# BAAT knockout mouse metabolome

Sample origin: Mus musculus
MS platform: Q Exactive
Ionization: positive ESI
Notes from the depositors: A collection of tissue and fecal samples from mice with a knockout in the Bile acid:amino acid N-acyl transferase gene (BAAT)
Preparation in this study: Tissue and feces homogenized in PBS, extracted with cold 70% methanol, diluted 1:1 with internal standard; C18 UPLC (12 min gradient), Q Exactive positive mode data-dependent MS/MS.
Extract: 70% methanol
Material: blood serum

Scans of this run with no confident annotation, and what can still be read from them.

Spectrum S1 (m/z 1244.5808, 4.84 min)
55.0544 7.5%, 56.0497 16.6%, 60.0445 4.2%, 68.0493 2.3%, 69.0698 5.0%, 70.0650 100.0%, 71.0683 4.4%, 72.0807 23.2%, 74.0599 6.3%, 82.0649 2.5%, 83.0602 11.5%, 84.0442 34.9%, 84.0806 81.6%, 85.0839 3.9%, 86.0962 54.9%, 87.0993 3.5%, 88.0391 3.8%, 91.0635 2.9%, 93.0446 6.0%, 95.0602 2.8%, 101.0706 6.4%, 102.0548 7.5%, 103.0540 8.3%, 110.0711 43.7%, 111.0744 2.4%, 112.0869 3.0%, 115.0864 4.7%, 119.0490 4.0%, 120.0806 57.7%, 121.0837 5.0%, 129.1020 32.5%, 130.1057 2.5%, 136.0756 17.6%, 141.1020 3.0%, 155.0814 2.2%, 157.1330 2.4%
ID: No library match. No confident formula. Fragments with one fitting formula: 136.0756 C8H10NO+, 129.1020 C6H13N2O+, 120.0806 C8H10N+, 110.0711 C5H8N3+, 103.0540 C8H7+, 102.0548 C4H8NO2+, 101.0706 C4H9N2O+, 93.0446 C5H5N2+, 86.0962 C5H12N+, 84.0806 C5H10N+, 84.0442 C4H6NO+, 83.0602 C4H7N2+, 74.0599 C3H8NO+, 72.0807 C4H10N+, 70.0650 C4H8N+, 69.0698 C5H9+, 56.0497 C3H6N+, 55.0544 C4H7+.

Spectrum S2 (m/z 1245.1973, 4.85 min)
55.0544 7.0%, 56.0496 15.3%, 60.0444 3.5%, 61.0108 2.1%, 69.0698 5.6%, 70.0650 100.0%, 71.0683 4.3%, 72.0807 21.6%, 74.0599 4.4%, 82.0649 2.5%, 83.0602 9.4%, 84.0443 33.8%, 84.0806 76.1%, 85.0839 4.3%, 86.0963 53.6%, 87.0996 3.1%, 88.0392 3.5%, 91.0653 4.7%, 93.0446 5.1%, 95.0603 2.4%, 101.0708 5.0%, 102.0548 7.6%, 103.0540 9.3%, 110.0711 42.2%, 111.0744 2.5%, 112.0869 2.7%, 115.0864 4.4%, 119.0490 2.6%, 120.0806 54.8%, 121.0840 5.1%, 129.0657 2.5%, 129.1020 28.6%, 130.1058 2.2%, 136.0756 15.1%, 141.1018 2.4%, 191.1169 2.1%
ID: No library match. No confident formula. Fragments with one fitting formula: 136.0756 C8H10NO+, 129.1020 C6H13N2O+, 120.0806 C8H10N+, 110.0711 C5H8N3+, 103.0540 C8H7+, 102.0548 C4H8NO2+, 101.0708 C4H9N2O+, 93.0446 C5H5N2+, 86.0963 C5H12N+, 84.0806 C5H10N+, 84.0443 C4H6NO+, 83.0602 C4H7N2+, 72.0807 C4H10N+, 70.0650 C4H8N+, 69.0698 C5H9+, 56.0496 C3H6N+, 55.0544 C4H7+.

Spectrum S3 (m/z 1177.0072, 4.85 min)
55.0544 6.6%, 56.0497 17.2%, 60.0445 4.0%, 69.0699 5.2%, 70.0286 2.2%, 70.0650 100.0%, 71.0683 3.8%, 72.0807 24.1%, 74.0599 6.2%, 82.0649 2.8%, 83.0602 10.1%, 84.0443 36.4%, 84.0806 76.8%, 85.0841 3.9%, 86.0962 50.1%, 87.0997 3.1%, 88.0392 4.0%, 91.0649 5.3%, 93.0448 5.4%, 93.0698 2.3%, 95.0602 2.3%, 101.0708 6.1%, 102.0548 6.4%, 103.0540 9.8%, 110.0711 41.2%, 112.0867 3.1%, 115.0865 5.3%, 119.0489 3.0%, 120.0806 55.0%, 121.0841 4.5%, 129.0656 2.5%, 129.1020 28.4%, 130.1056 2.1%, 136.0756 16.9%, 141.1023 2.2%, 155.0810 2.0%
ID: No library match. No confident formula. Fragments with one fitting formula: 136.0756 C8H10NO+, 129.1020 C6H13N2O+, 120.0806 C8H10N+, 115.0865 C5H11N2O+, 110.0711 C5H8N3+, 103.0540 C8H7+, 102.0548 C4H8NO2+, 101.0708 C4H9N2O+, 93.0448 C5H5N2+, 86.0962 C5H12N+, 84.0806 C5H10N+, 84.0443 C4H6NO+, 83.0602 C4H7N2+, 74.0599 C3H8NO+, 72.0807 C4H10N+, 70.0650 C4H8N+, 69.0699 C5H9+, 56.0497 C3H6N+, 55.0544 C4H7+.
